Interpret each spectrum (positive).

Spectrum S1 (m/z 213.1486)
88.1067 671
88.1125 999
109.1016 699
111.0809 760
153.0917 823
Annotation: Ion formula probably C12H21O3+. The spectrum may be mixed. RT 228 s. Collision energy 30.
Annotated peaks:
109.1016 C8H13+
111.0809 C7H11O+
153.0917 C9H13O2+ (C3H8O lost)

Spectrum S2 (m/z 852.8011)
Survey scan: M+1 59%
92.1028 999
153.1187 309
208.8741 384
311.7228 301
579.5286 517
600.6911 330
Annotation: Ion formula probably C53H106NO6+. Much of the strong signal is not assigned to this ion. RT 225 s. Collision energy 30.

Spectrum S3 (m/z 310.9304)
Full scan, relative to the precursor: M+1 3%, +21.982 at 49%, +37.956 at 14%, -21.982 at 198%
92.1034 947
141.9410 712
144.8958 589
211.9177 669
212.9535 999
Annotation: Likely inorganic or metal-containing ion. RT 300 s. Collision energy 30.

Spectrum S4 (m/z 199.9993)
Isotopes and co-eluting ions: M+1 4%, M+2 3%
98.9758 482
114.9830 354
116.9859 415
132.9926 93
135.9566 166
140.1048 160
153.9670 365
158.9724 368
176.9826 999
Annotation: Likely inorganic or metal-containing ion. RT 295 s. Collision energy 30.

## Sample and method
Organism or sample type: Homo sapiens
Acquired on: Thermo Q Exactive Orbitrap
Study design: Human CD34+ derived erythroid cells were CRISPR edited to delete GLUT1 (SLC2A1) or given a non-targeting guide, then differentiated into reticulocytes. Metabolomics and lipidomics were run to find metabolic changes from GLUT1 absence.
Sample metadata: material: cultured CD34+-derived reticulocytes; extract: MeOH:MeCN:H2O (5:3:2); method: lipidomics, positive mode
Data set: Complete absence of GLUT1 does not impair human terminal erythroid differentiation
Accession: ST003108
